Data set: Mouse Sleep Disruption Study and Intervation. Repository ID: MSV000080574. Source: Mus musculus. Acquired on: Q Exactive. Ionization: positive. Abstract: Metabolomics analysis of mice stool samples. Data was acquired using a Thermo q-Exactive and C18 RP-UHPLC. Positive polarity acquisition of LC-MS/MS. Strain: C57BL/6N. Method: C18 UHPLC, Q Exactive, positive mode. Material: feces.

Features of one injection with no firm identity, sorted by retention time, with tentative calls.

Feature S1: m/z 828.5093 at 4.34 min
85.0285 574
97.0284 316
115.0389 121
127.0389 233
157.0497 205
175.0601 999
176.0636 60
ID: Assigned ions: 175.0601 C7H11O5+, 85.0285 C4H5O2+. Ion C43H74NO14+, likely [M+NH4]+ of C43H70O14; structure open.

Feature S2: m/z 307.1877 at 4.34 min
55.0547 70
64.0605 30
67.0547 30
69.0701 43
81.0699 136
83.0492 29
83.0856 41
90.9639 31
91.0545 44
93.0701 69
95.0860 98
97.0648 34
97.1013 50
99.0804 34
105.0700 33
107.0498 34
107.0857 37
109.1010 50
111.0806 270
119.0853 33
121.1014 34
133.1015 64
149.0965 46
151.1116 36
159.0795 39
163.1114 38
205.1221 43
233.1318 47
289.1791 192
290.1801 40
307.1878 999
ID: Formula candidates: C16H28NaO4+ (92% of fragment height). By mass alone: 95.0860 C7H11+, 81.0699 C6H9+, 55.0547 C4H7+.

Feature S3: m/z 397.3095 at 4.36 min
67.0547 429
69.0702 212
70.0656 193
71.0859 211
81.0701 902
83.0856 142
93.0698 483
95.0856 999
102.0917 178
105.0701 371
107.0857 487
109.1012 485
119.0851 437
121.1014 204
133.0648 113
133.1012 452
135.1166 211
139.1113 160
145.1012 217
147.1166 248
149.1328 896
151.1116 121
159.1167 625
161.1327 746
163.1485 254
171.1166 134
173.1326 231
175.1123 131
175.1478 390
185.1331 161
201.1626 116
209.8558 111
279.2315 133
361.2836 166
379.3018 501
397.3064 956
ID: By mass alone: 149.1328 C11H17+, 95.0856 C7H11+, 81.0701 C6H9+.

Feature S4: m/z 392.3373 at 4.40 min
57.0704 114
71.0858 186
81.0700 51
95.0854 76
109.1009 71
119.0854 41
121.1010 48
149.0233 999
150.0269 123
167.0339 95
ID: By mass alone: 95.0854 C7H11+, 71.0858 C5H11+, 57.0704 C4H9+.

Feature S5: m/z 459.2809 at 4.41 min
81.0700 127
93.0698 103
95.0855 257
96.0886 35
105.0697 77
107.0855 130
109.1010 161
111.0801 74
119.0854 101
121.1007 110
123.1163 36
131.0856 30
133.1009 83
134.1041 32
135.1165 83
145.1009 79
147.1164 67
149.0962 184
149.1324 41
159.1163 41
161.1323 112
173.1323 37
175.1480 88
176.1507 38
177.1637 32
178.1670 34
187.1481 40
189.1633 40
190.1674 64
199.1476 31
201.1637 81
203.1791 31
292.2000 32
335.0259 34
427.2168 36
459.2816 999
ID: Best ion formula, uncertain: C24H40N2NaO5+. This ion alone may not settle the call.

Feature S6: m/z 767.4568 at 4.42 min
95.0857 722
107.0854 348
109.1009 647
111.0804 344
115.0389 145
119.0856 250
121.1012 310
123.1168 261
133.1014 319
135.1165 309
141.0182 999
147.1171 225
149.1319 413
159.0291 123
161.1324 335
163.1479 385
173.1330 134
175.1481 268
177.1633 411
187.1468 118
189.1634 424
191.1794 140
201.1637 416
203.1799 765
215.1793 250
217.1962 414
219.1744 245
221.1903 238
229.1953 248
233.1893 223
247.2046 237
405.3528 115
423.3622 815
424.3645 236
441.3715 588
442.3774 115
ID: Main product ions: 423.3622 C30H47O+, 203.1799 C15H23+, 141.0182 C6H5O4+, 95.0857 C7H11+. Likely Soyasaponin IV, CC1(C)CC(O)C2(C)CCC3(C)C(=CCC4C5(C)CCC(OC6OC(C(=O)O)C(O)C(O)C6OC6OCC(O)C(O)C6O)C(C)(CO)C5CCC43C)C2C1 or a close isomer (C41H66O13, [M+H]+). Likely class: Prenol lipids.
Chance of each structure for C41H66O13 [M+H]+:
- Soyasaponin IV, CC1(C)CC(O)C2(C)CCC3(C)C(=CCC4C5(C)CCC(OC6OC(C(=O)O)C(O)C(O)C6OC6OCC(O)C(O)C6O)C(C)(CO)C5CCC43C)C2C1 17%
- none of these 83%

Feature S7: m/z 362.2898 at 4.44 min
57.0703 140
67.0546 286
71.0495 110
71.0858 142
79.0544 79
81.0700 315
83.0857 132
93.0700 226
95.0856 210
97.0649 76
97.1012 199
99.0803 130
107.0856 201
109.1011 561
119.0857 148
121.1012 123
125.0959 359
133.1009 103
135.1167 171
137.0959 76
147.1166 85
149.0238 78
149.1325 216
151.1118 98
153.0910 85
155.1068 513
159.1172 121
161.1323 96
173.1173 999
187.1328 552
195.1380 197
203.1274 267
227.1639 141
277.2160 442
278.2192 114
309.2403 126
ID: Fragments: 187.1328 C10H19O3+, 173.1173 C9H17O3+, 109.1011 C8H13+. Ion C19H40NO5+, likely [M+NH4]+ of C19H36O5; structure open. Likely class: Fatty Acyls.

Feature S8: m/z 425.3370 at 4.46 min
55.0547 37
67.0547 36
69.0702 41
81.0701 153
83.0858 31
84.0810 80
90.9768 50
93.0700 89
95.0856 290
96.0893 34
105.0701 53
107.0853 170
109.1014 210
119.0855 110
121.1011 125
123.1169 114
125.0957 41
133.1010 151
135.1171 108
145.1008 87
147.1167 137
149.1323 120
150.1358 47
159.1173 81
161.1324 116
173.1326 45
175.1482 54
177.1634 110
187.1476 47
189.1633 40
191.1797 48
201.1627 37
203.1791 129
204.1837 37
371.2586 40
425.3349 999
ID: Best ion formula, uncertain: C24H45N2O4+. This ion alone may not settle the call.

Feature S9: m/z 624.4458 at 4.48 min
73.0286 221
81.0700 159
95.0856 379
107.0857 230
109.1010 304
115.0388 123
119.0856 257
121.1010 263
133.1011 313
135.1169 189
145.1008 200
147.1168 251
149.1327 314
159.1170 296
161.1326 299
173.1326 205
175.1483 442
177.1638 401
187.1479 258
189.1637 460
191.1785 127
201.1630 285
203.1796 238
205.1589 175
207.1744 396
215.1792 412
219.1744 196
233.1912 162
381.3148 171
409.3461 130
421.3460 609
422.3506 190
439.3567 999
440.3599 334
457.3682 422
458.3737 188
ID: Fragment formulas: 457.3682 C30H49O3+, 189.1637 C14H21+, 175.1483 C13H19+. Ion C35H62NO8+, likely [M+NH4]+ of C35H58O8; structure open. Likely class: Prenol lipids.
Chance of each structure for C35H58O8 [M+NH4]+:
- CC1(C)CC2C3=CCC4C5(C)CCC(O)C(C)(CO)C5CCC4(C)C3(C)CCC2(C)C(OC2OCC(O)C(O)C2O)C1O 13%
- CC1(C)CC2C3=CCC4C5(C)CCC(O)C(C)(CO)C5CCC4(C)C3(C)CCC2(C)C(O)C1OC1OCC(O)C(O)C1O 5%
- none of these 82%

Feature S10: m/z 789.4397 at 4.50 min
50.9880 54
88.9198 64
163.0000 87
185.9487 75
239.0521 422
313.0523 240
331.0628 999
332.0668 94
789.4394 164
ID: Peaks explained: 331.0628 C11H16NaO10+, 313.0523 C11H14NaO9+, 239.0521 C9H12NaO6+. Ion C41H66NaO13+, likely [M+Na]+ of C41H66O13; structure open.

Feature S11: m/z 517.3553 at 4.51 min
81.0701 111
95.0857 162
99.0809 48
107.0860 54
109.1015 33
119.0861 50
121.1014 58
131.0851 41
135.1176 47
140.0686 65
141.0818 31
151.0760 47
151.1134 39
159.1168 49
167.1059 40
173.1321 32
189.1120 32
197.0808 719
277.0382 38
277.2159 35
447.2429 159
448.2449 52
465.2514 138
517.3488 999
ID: Best ion formula, uncertain: C31H49O6+. This scan alone may not settle the call.

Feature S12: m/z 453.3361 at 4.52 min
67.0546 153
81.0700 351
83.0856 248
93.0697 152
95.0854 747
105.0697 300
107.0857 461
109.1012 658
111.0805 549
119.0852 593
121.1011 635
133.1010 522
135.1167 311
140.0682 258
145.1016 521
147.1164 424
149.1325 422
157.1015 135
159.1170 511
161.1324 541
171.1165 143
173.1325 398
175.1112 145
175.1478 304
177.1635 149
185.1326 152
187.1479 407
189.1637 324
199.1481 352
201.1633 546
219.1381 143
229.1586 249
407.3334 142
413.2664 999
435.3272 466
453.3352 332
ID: Peaks explained: 109.1012 C8H13+, 95.0854 C7H11+. Composition C30H45O3+; not identified further.

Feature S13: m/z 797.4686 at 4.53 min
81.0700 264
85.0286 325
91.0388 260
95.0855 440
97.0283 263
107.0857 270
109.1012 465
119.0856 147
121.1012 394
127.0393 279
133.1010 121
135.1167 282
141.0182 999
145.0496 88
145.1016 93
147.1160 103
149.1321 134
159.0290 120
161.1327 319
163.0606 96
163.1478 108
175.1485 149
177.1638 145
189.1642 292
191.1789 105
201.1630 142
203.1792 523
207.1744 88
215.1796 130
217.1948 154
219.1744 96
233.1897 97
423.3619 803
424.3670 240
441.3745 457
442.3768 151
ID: Peaks explained: 423.3619 C30H47O+, 203.1792 C15H23+, 141.0182 C6H5O4+, 109.1012 C8H13+. Tentatively Soyasaponin III, CC1(C)CC(O)C2(C)CCC3(C)C(=CCC4C5(C)CCC(OC6OC(C(=O)O)C(O)C(O)C6OC6OC(CO)C(O)C(O)C6O)C(C)(CO)C5CCC43C)C2C1 or a related isomer (C42H68O14, [M+H]+).
Chance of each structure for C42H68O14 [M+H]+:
- Soyasaponin III, CC1(C)CC(O)C2(C)CCC3(C)C(=CCC4C5(C)CCC(OC6OC(C(=O)O)C(O)C(O)C6OC6OC(CO)C(O)C(O)C6O)C(C)(CO)C5CCC43C)C2C1 29%
- none of these 71%

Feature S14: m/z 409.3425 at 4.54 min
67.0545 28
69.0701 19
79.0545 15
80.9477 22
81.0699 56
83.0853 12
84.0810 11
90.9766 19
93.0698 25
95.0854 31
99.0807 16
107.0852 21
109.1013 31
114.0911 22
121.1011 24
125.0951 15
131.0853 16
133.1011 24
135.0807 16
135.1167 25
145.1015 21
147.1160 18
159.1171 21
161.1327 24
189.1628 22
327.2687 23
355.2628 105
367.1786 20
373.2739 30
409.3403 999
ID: Best ion formula, uncertain: C24H45N2O3+. This scan alone may not settle the call.

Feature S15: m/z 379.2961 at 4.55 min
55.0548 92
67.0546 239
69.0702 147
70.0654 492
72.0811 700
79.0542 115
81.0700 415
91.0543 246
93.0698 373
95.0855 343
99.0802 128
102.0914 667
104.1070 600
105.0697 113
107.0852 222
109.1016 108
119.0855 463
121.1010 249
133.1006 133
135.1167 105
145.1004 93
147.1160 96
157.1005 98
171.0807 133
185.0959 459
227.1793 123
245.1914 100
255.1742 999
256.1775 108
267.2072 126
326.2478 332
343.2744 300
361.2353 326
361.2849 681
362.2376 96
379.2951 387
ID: Fragment formulas: 361.2849 C22H37N2O2+, 104.1070 C5H14NO+, 102.0914 C5H12NO+, 72.0811 C4H10N+. Ion C22H39N2O3+, likely [M+H]+ of C22H38N2O3; structure open.
